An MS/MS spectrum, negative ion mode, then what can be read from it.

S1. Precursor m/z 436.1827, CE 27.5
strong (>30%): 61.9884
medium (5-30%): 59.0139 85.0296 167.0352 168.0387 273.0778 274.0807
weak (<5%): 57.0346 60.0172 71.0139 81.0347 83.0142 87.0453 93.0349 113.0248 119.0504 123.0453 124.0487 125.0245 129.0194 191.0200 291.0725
Low-mass fragments fit 85.0296 C4H5O2-, 59.0139 C2H3O2-. No confident formula. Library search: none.

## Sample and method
Study organism: Rhynchosia volubilis
Mass spectrometer: Q Exactive
Project: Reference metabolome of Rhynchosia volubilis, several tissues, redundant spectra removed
